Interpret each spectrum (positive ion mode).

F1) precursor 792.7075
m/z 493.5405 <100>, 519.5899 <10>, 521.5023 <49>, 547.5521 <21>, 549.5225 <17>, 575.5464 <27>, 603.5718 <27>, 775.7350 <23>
Best ion formula, uncertain: C49H94NO6+. RT 26.6 min.

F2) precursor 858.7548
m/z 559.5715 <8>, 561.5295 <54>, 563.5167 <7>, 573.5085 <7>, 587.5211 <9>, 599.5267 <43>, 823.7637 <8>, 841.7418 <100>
Best ion formula, uncertain: C54H100NO6+. Some main peaks are unassigned, so the spectrum may be mixed. RT 27.1 min.

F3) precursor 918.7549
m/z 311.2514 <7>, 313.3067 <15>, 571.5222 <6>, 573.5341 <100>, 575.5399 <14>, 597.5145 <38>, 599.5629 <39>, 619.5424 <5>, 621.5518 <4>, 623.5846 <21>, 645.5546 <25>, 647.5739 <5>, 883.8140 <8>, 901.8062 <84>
Best ion formula, uncertain: C59H100NO6+. Likely class: Glycerolipids. (p = 0.88). RT 26.7 min.
Peaks:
- 647.5739 C45H75O2+
- 599.5629 C37H75O5+
- 597.5145 C39H67NO3+•
- 571.5222 C42H67+

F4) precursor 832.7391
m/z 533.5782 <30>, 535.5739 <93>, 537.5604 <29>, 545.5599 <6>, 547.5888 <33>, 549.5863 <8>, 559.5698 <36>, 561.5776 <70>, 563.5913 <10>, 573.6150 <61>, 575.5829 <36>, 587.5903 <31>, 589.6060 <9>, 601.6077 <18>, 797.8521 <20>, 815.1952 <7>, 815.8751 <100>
Best ion formula, uncertain: C52H98NO6+. RT 27.1 min.

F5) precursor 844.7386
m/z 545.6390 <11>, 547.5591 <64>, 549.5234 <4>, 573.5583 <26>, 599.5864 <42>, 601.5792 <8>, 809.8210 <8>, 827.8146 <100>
Best ion formula, uncertain: C53H98NO6+. Some main peaks are unassigned, so the spectrum may be mixed. RT 26.8 min.

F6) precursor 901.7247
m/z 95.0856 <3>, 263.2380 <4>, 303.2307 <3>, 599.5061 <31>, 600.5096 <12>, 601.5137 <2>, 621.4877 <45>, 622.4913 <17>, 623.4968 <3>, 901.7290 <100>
Best ion formula, uncertain: C57H98NaO6+. RT 26.9 min.
Peaks:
- 901.7290 C57H98NaO6+ (precursor)
- 599.5061 C39H67O4+
- 303.2307 C18H32NaO2+
- 263.2380 C18H31O+
- 95.0856 C7H11+

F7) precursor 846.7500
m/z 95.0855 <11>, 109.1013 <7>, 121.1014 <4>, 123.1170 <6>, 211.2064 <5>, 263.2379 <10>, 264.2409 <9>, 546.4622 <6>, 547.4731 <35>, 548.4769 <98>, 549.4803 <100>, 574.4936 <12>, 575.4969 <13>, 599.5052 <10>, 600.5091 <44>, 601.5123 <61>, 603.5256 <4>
Composition C53H100NO6+; not identified further. A better scan would help confirm this. RT 26.8 min.

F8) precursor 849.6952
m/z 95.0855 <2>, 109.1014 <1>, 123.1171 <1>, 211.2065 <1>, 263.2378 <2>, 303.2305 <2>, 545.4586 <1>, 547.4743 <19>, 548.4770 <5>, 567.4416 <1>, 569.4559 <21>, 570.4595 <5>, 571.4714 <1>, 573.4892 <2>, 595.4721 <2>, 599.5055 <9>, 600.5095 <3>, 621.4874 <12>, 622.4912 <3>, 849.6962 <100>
Best ion formula, uncertain: C53H94NaO6+. RT 26.8 min.
Peaks:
- 849.6962 C53H94NaO6+ (precursor)
- 621.4874 C39H66NaO4+
- 599.5055 C39H67O4+
- 547.4743 C35H63O4+
- 545.4586 C35H61O4+
- 303.2305 C18H32NaO2+
- 263.2378 C18H31O+
- 211.2065 C14H27O+
- 123.1171 C9H15+
- 109.1014 C8H13+
- 95.0855 C7H11+

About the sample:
Acquired on: LTQ Velos ETD
Run type: pooled QC
Method: LC-MS/MS lipidomics, positive mode
Dataset: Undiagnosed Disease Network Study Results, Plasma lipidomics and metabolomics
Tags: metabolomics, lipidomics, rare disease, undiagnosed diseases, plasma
